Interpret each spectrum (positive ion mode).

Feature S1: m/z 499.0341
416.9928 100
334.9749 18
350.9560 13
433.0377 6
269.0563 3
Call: Tentative formulas, best first: C18H20NaO11S2+, score 0.16. Retention time: 197 s.

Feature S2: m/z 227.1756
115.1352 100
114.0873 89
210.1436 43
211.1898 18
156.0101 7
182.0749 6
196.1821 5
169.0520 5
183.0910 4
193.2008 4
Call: Best ion formula, uncertain: C12H23N2O2+. Some main peaks are unassigned, so the spectrum may be mixed. Retention time: 225 s.

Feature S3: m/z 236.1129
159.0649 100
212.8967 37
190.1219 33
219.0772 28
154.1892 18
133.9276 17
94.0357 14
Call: Tentatively triacetin, CC(=O)OCC(COC(C)=O)OC(C)=O or a related isomer (C9H14O6, [M+NH4]+). Retention time: 296 s.

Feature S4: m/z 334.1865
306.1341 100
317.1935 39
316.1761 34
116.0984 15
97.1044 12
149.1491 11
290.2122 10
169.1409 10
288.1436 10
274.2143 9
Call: Losses from the precursor: H2O to 316.1761, C2H6O to 288.1436. Retention time: 325 s.

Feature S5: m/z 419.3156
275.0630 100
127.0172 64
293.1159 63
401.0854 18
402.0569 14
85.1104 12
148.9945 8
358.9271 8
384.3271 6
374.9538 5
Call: Best ion formula, uncertain: C26H43O4+. Some main peaks are unassigned, so the spectrum may be mixed. Retention time: 340 s.

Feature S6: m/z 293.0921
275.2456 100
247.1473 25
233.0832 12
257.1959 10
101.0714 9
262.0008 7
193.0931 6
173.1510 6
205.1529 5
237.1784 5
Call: Composition C17H13N2O3+; not identified further. A better scan would help confirm this. Some main peaks are unassigned, so the spectrum may be mixed. Retention time: 343 s.

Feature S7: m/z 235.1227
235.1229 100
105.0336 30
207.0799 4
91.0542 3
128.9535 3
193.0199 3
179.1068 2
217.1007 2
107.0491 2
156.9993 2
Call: Unassigned. Retention time: 359 s.

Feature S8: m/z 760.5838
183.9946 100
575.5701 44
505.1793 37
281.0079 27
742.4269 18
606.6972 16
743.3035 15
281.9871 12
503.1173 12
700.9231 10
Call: A weak lead: PC 34:1, C42H82NO8P, [M+H]+. Retention time: 364 s.

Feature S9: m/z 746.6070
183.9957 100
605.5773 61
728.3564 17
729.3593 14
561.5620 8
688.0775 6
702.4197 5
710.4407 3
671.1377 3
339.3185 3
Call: Best ion formula, uncertain: C42H85NO7P+. Retention time: 427 s.

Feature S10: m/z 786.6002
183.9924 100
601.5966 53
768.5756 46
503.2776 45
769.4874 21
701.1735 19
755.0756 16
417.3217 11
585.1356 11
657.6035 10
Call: Best ion formula, uncertain: C44H85NO8P+. Retention time: 429 s.

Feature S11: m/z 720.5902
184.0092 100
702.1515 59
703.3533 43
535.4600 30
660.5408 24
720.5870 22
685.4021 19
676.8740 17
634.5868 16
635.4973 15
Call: Best ion formula, uncertain: C40H83NO7P+. Some main peaks are unassigned, so the spectrum may be mixed. Retention time: 431 s.

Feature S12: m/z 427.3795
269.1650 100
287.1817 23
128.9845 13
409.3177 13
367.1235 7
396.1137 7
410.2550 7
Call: Composition C26H51O4+; not identified further. A better scan would help confirm this. Some main peaks are unassigned, so the spectrum may be mixed. Retention time: 492 s.

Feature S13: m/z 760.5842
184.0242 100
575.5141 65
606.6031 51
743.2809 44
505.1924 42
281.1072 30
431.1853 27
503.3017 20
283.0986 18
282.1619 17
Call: A weak lead: PC 34:1, C42H82NO8P, [M+H]+. Retention time: 515 s.

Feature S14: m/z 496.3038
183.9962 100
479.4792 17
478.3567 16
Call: Best ion formula, uncertain: C23H47NO8P+. A better scan would help confirm this. Retention time: 769 s.

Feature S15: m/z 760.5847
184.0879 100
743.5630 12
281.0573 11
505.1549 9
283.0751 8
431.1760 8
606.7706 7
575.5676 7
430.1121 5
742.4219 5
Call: Best ion formula, uncertain: C42H83NO8P+. Class: Glycerophospholipids. Estimated probability 0.71. Retention time: 873 s.
Peaks: m/z 281.0573 C13H14O5P+

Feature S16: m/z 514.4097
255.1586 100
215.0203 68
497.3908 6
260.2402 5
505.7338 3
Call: Best ion formula, uncertain: C29H56NO6+. A better scan would help confirm this. Estimated probability 0.73. Retention time: 912 s.
Peaks: m/z 255.1586 C14H23O4+

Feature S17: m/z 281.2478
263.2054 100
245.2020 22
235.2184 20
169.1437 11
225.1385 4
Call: Best ion formula, uncertain: C18H33O2+. Some main peaks are unassigned, so the spectrum may be mixed. Retention time: 919 s.

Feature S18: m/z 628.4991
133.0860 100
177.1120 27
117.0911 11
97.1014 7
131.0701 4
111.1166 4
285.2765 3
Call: Likely formula C32H66O10 ([M+NH4]+, ion C32H70NO10+). Class: Organooxygen compounds. Estimated probability 0.98. Retention time: 925 s.
Ranked candidates for C32H66O10 [M+NH4]+: CCCCCCCCCCCCCCOCCOCCOCCOCCOCCOCCOCCOCCOCCO: 0.30 | other: 0.70
Peaks: m/z 97.1014 C7H13+ | m/z 117.0911 C6H13O2+ | m/z 133.0860 C6H13O3+ | m/z 177.1120 C8H17O4+

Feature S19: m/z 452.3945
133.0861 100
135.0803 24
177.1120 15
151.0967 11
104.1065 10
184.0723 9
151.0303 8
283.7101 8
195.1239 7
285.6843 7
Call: Likely formula C24H50O6 ([M+NH4]+, ion C24H54NO6+). Estimated probability 0.71. Retention time: 926 s.
Ranked candidates for C24H50O6 [M+NH4]+: CCCCCCCCCCCCCCOCCOCCOCCOCCOCCO: 0.39 | CCCCCCCOCCOCCOCCOCCOCCOCCCCCCC: 0.05 | other: 0.56
Peaks: m/z 135.0803 C9H11O+ | m/z 151.0967 C6H15O4+

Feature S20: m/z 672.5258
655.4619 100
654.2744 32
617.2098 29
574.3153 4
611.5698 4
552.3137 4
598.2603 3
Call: Best ion formula, uncertain: C34H74NO11+. A better scan would help confirm this. Some main peaks are unassigned, so the spectrum may be mixed. Retention time: 929 s.

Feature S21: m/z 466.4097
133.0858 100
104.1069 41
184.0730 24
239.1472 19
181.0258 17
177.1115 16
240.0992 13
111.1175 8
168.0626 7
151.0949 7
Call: Fragments with one fitting formula: 133.0858 C6H13O3+, 104.1069 C5H14NO+. Possible markers: 133.0858 (polyethylene glycol unit), 104.1069 (choline). Retention time: 1052 s.

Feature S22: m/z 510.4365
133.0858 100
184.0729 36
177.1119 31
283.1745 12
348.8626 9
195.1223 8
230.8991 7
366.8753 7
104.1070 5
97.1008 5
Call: Fragments with one fitting formula: 133.0858 C6H13O3+, 104.1070 C5H14NO+, 97.1008 C7H13+. Possible markers: 133.0858 (polyethylene glycol unit). Retention time: 1059 s.

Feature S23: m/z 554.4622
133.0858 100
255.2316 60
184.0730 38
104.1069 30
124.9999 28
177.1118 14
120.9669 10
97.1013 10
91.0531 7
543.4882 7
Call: Fragments with one fitting formula: 133.0858 C6H13O3+, 104.1069 C5H14NO+, 97.1013 C7H13+. Possible markers: 133.0858 (polyethylene glycol unit), 104.1069 (choline). Retention time: 1061 s.

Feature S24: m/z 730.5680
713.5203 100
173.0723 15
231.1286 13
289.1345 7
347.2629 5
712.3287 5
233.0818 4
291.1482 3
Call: Best ion formula, uncertain: C37H80NO12+. A better scan would help confirm this. Some main peaks are unassigned, so the spectrum may be mixed. Retention time: 1068 s.

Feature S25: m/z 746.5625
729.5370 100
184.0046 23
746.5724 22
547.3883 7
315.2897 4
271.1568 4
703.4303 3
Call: Tentatively CCCCCCCCCCCCCOCCOCCOCCOCCOCCOCCOCCOCCOCCOCCOCCOCCO or a related isomer (C37H76O13, [M+NH4]+). A better scan would help confirm this. Estimated probability 0.51. Retention time: 1086 s.
Ranked candidates for C37H76O13 [M+NH4]+: CCCCCCCCCCCCCOCCOCCOCCOCCOCCOCCOCCOCCOCCOCCOCCOCCO: 0.51 | other: 0.49
Peaks: m/z 729.5370 C37H77O13+

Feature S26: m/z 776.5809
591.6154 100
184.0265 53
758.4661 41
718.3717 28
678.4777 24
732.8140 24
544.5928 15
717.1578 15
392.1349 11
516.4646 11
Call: Best ion formula, uncertain: C42H83NO9P+. A better scan would help confirm this. Retention time: 1103 s.

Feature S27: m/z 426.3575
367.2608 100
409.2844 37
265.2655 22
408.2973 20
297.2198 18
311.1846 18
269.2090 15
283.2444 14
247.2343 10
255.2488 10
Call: Composition C25H48NO4+; not identified further. A better scan would help confirm this. Retention time: 1131 s.

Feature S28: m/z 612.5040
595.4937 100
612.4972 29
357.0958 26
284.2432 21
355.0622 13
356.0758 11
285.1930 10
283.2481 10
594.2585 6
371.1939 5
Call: Composition C32H70NO9+; not identified further. A better scan would help confirm this. Some main peaks are unassigned, so the spectrum may be mixed. Retention time: 1178 s.

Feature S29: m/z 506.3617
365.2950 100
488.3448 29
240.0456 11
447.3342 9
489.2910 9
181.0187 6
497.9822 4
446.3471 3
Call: Best ion formula, uncertain: C26H53NO6P+. A better scan would help confirm this. Retention time: 1216 s.

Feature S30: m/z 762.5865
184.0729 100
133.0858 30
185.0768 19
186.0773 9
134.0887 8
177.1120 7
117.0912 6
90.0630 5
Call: Fragments with one fitting formula: 133.0858 C6H13O3+, 117.0912 C6H13O2+. Possible markers: 133.0858 (polyethylene glycol unit). Retention time: 1216 s.

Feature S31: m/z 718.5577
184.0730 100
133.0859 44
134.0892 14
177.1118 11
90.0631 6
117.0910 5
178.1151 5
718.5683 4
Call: Fragments with one fitting formula: 133.0859 C6H13O3+, 117.0910 C6H13O2+. Possible markers: 133.0859 (polyethylene glycol unit). Retention time: 1229 s.

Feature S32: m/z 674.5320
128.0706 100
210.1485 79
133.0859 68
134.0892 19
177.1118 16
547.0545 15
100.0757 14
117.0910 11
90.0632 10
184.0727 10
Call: Fragments with one fitting formula: 133.0859 C6H13O3+, 128.0706 C6H10NO2+, 117.0910 C6H13O2+, 100.0757 C5H10NO+. Possible markers: 133.0859 (polyethylene glycol unit). Retention time: 1248 s.

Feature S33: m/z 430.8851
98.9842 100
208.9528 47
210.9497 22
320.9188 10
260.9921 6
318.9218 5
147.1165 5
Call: Likely inorganic or metal-containing ion. Estimated probability 0.80. Retention time: 1293 s.

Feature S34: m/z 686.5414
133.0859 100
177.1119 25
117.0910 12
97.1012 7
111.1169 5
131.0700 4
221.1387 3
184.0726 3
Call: Tentatively CCCCCCCCCCCCCCCOCCOCCOCCOCCOCCOCCOCCOCCOCCOCCO or a related isomer (C35H72O11, [M+NH4]+). Estimated probability 0.52. Retention time: 1368 s.
Ranked candidates for C35H72O11 [M+NH4]+: CCCCCCCCCCCCCCCOCCOCCOCCOCCOCCOCCOCCOCCOCCOCCO: 0.43 | other: 0.57
Peaks: m/z 97.1012 C7H13+ | m/z 111.1169 C8H15+ | m/z 117.0910 C6H13O2+ | m/z 133.0859 C6H13O3+ | m/z 177.1119 C8H17O4+

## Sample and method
Sample origin: Homo sapiens
Acquired on: LTQ Orbitrap Velos
Treatment: mock infection
Material: cultured lung cells, lipid extract
Extract: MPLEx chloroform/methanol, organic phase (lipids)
Time: 0 h
Method: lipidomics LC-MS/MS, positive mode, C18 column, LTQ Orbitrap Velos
Strain: Calu-3
Title: Human Calu-3 cell lipidome response to H1N1
MassIVE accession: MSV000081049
